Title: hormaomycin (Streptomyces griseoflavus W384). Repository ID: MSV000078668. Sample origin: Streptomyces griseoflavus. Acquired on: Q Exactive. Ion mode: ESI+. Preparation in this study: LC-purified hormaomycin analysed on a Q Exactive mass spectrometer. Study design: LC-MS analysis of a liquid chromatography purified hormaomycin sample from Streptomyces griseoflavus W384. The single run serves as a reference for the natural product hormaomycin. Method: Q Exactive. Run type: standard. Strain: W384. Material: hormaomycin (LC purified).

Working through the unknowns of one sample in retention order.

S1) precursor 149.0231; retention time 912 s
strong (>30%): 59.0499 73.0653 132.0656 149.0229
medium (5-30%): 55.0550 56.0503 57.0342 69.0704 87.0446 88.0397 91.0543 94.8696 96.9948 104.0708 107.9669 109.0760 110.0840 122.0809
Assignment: Fragments with one fitting formula: 88.0397 C3H6NO2+, 87.0446 C4H7O2+, 57.0342 C3H5O+.

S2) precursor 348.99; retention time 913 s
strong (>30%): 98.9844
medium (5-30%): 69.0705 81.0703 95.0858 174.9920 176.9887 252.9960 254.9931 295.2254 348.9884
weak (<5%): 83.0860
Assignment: Fragments with one fitting formula: 95.0858 C7H11+, 81.0703 C6H9+, 69.0705 C5H9+.

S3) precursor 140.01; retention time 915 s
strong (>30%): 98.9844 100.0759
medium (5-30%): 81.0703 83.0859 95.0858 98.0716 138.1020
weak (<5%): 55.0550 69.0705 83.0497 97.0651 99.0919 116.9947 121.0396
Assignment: Not annotated.

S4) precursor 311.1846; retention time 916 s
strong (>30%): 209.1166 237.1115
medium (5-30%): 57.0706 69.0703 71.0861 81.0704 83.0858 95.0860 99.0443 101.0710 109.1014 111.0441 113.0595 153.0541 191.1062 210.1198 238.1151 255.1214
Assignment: Fragments with one fitting formula: 111.0441 C6H7O2+, 109.1014 C8H13+, 101.0710 C4H9N2O+, 99.0443 C5H7O2+, 95.0860 C7H11+, 83.0858 C6H11+, 81.0704 C6H9+, 71.0861 C5H11+, 69.0703 C5H9+, 57.0706 C4H9+.

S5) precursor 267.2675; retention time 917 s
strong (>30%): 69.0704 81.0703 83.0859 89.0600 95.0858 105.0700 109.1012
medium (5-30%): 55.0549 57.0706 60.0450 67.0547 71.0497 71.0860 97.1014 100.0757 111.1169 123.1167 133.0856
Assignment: Fragments with one fitting formula: 123.1167 C9H15+, 111.1169 C8H15+, 109.1012 C8H13+, 97.1014 C7H13+, 95.0858 C7H11+, 83.0859 C6H11+, 81.0703 C6H9+, 71.0860 C5H11+, 71.0497 C4H7O+, 69.0704 C5H9+, 67.0547 C5H7+, 60.0450 C2H6NO+, 57.0706 C4H9+, 55.0549 C4H7+.

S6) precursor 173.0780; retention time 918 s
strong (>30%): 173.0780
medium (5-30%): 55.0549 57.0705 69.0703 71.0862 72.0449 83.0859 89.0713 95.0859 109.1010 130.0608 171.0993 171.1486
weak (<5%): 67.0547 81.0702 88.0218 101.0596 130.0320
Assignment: Fragments with one fitting formula: 101.0596 C5H9O2+, 71.0862 C5H11+, 57.0705 C4H9+.

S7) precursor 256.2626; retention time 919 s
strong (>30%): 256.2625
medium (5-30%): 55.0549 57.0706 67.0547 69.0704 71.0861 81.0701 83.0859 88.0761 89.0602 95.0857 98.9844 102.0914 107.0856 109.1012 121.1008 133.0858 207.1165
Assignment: Fragments with one fitting formula: 102.0914 C5H12NO+, 88.0761 C4H10NO+, 83.0859 C6H11+, 71.0861 C5H11+, 69.0704 C5H9+, 57.0706 C4H9+, 55.0549 C4H7+.

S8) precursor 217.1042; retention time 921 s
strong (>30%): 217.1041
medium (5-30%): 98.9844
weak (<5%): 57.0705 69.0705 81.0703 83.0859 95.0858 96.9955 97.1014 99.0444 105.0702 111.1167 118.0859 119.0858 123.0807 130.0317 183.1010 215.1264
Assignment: Fragments with one fitting formula: 119.0858 C9H11+, 105.0702 C8H9+, 81.0703 C6H9+, 57.0705 C4H9+.

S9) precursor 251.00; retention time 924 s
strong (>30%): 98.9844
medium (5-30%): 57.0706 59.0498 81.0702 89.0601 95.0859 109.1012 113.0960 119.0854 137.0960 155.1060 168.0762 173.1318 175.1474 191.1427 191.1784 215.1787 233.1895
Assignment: Unknown.

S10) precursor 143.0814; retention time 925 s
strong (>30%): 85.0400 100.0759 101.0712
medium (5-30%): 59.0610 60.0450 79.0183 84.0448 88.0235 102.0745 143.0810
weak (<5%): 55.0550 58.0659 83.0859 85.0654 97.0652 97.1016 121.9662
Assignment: Fragments with one fitting formula: 101.0712 C4H9N2O+, 100.0759 C5H10NO+, 85.0400 C3H5N2O+, 84.0448 C4H6NO+, 60.0450 C2H6NO+, 59.0610 C2H7N2+.

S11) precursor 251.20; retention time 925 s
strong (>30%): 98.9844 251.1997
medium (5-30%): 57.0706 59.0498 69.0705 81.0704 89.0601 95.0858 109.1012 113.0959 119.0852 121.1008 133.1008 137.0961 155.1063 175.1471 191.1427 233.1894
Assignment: Fragments with one fitting formula: 137.0961 C9H13O+, 119.0852 C9H11+, 109.1012 C8H13+, 95.0858 C7H11+, 89.0601 C4H9O2+, 81.0704 C6H9+, 69.0705 C5H9+, 59.0498 C3H7O+, 57.0706 C4H9+. Possible markers: 89.0601 (polyethylene glycol unit).

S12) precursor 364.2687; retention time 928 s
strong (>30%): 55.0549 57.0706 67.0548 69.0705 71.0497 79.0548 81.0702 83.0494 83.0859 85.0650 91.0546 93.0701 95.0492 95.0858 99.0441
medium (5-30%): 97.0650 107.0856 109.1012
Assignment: Fragments with one fitting formula: 109.1012 C8H13+, 107.0856 C8H11+, 99.0441 C5H7O2+, 97.0650 C6H9O+, 95.0858 C7H11+, 95.0492 C6H7O+, 93.0701 C7H9+, 91.0546 C7H7+, 85.0650 C5H9O+, 83.0859 C6H11+, 83.0494 C5H7O+, 81.0702 C6H9+, 79.0548 C6H7+, 71.0497 C4H7O+, 69.0705 C5H9+, 67.0548 C5H7+, 57.0706 C4H9+, 55.0549 C4H7+. Possible markers: 91.0546 (benzyl or tropylium).

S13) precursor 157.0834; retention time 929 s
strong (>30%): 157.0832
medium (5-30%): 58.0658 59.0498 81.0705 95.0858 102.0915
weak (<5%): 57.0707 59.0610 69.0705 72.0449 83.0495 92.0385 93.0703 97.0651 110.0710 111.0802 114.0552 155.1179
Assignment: Fragments with one fitting formula: 114.0552 C5H8NO2+, 110.0710 C5H8N3+, 83.0495 C5H7O+, 59.0498 C3H7O+, 57.0707 C4H9+.

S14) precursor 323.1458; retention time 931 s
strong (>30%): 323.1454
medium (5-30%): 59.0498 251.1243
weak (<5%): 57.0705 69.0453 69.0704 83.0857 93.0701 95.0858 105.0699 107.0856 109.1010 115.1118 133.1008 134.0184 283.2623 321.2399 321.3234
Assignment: Fragments with one fitting formula: 115.1118 C7H15O+, 109.1010 C8H13+, 107.0856 C8H11+, 105.0699 C8H9+, 95.0858 C7H11+, 93.0701 C7H9+, 83.0857 C6H11+, 69.0704 C5H9+, 69.0453 C3H5N2+, 59.0498 C3H7O+, 57.0705 C4H9+.

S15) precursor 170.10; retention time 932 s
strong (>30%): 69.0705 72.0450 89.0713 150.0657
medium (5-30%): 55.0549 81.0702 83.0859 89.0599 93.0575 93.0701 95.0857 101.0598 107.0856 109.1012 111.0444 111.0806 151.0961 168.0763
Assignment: Fragments with one fitting formula: 109.1012 C8H13+, 107.0856 C8H11+, 95.0857 C7H11+, 93.0701 C7H9+, 89.0713 C3H9N2O+, 83.0859 C6H11+, 81.0702 C6H9+, 69.0705 C5H9+, 55.0549 C4H7+.
